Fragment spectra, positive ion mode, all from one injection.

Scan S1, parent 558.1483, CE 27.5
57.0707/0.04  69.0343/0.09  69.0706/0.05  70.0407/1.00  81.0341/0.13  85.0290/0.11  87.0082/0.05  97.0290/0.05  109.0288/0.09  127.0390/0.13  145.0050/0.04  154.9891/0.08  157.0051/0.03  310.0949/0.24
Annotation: By mass alone: 127.0390 C6H7O3+, 109.0288 C6H5O2+, 97.0290 C5H5O2+, 85.0290 C4H5O2+, 81.0341 C5H5O+, 69.0706 C5H9+.

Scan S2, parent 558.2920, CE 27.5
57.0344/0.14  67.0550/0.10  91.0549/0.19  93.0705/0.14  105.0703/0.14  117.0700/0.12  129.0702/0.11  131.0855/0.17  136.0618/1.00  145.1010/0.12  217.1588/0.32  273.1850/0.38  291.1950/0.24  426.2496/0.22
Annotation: Ranked ion formulas (unconfirmed): C28H40N5O7+, score 0.14. By mass alone: 136.0618 C5H6N5+, 131.0855 C10H11+, 129.0702 C10H9+, 117.0700 C9H9+, 105.0703 C8H9+, 93.0705 C7H9+, 91.0549 C7H7+. Commonly read as 136.0618 (protonated adenine), 91.0549 (benzyl or tropylium), though other structures fit.

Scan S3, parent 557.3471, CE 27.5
55.0551/0.43[C4H7+]  67.0550/0.54[C5H7+]  79.0549/0.55[C6H7+]  81.0341/0.33[C5H5O+]  81.0705/0.53[C6H9+]  91.0547/0.52[C7H7+]  93.0704/0.37[C7H9+]  95.0860/0.30[C7H11+]  105.0701/0.41[C8H9+]  107.0858/0.31[C8H11+]  465.2999/0.39[C30H41O4+]  529.3531/0.29[C32H49O6+]  539.3360/0.58  557.3470/1.00[C33H49O7+ (precursor)]
Annotation: Ion formula C33H49O7+; adduct and structure open.

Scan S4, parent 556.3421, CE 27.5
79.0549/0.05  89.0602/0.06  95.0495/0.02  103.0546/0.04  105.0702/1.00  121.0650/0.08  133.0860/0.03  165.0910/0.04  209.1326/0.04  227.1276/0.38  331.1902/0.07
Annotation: By mass alone: 121.0650 C8H9O+, 105.0702 C8H9+, 89.0602 C4H9O2+.

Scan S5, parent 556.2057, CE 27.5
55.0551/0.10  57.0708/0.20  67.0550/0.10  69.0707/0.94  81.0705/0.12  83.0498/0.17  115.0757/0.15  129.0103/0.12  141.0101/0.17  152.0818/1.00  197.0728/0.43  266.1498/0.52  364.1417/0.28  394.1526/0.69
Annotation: By mass alone: 152.0818 C7H10N3O+, 115.0757 C6H11O2+, 83.0498 C5H7O+, 81.0705 C6H9+.

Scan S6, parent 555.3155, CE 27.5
67.0549/0.37[C5H7+]  69.0706/1.00[C5H9+]  79.0549/0.41[C6H7+]  81.0705/0.92[C6H9+]  85.0289/0.38[C4H5O2+]  91.0547/0.46[C7H7+]  93.0705/0.67[C7H9+]  95.0860/0.57[C7H11+]  105.0702/0.48[C8H9+]  107.0859/0.53[C8H11+]  109.1015/0.57[C8H13+]  119.0857/0.54[C9H11+]  121.1013/0.42[C9H13+]  152.0819/0.55
Annotation: C29H47O10+; most likely C29H46O10 as [M+H]+. No structure assigned. Class: Prenol lipids.

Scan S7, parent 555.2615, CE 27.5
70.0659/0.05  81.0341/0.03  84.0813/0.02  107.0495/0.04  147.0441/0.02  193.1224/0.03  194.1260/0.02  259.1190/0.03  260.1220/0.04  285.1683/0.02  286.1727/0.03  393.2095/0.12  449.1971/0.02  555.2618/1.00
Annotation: Neutral losses: C6H10O5 to 393.2095. By mass alone: 107.0495 C7H7O+, 84.0813 C5H10N+, 81.0341 C5H5O+.

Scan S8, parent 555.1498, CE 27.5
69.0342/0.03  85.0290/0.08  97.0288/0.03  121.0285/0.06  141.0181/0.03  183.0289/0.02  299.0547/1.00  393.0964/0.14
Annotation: C28H27O12+; most likely C28H26O12 as [M+H]+. No structure assigned.

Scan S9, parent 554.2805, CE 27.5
81.0341/0.80[C5H5O+]  83.0862/0.23[C6H11+]  90.0554/0.25[C3H8NO2+]  95.0496/0.26[C6H7O+]  107.0495/0.43[C7H7O+]  132.0446/0.28[C8H6NO+]  193.1223/0.76[C12H17O2+]  210.1485/0.40[C12H20NO2+]  259.1188/1.00[C12H19O6+]  267.1591/0.45[C15H23O4+]  285.1694/0.96  302.1243/0.48[C13H20NO7+]  374.2172/0.34[C18H32NO7+]  448.1928/0.32
Annotation: Ion formula probably C24H44NO13+.

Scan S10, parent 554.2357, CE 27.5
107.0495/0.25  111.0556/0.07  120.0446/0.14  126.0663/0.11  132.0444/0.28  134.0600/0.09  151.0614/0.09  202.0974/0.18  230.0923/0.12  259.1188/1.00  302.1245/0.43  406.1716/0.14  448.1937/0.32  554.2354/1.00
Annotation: By mass alone: 151.0614 C6H7N4O+, 134.0600 C8H8NO+, 132.0444 C8H6NO+, 126.0663 C5H8N3O+, 111.0556 C5H7N2O+, 107.0495 C7H7O+.

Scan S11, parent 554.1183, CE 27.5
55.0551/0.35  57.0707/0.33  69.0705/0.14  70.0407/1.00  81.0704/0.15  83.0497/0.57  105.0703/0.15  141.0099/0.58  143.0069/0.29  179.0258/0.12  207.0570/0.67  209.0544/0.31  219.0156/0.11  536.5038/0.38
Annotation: By mass alone: 105.0703 C8H9+, 83.0497 C5H7O+, 81.0704 C6H9+, 69.0705 C5H9+.

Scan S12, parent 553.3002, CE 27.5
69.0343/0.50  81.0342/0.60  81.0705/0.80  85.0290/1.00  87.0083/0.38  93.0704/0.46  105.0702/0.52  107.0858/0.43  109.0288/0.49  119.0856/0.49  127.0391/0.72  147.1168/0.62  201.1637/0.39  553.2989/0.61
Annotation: Ranked ion formulas (unconfirmed): C29H45O10+, score 0.78. If C29H45O10+: fragments: 201.1637 C15H21+, 147.1168 C11H15+, 127.0391 C6H7O3+, 119.0856 C9H11+, 109.0288 C6H5O2+, 107.0858 C8H11+, 105.0702 C8H9+, 93.0704 C7H9+, 87.0083 C3H3O3+, 85.0290 C4H5O2+, 81.0705 C6H9+, 81.0342 C5H5O+, 69.0343 C4H5O+.

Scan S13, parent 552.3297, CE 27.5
60.0816/0.13[C3H10N+]  71.0738/0.06  86.0971/0.44[C5H12N+]  98.9846/0.04  104.1075/0.70[C5H14NO+]  125.0001/0.25[C2H6O4P+]  184.0735/1.00[C5H15NO4P+]  452.2416/0.06[C20H39NO8P+]  534.3198/0.06[C26H49NO8P+]  552.3307/0.10[C26H51NO9P+ (precursor)]
Annotation: A weak lead: LPC 18:2;O2, C26H50NO9P, [M+H]+.

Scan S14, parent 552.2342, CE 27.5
138.0913/0.09[C8H12NO+]  166.0863/0.08[C9H12NO2+]  237.1021/0.08[C15H13N2O+]  265.0972/0.08[C16H13N2O2+]  279.1125/0.09  283.1077/0.06[C16H15N2O3+]  311.1022/0.06  327.1336/0.08  335.1024/0.08  339.1337/0.50  355.1285/0.15  367.1288/0.33[C20H19N2O5+]  488.1815/0.13[C27H26N3O6+]  520.2077/1.00[C28H30N3O7+]
Annotation: C29H34N3O8+; most likely C29H33N3O8 as [M+H]+. No structure assigned. Class: Tetrapyrroles and derivatives.

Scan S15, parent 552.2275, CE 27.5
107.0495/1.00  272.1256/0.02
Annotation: By mass alone: 107.0495 C7H7O+.

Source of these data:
Organism listed for the study: Cucurbita moschata
Acquired on: Q Exactive
Dataset: Reference metabolome of Cucurbita moschata, several tissues, redundant spectra removed
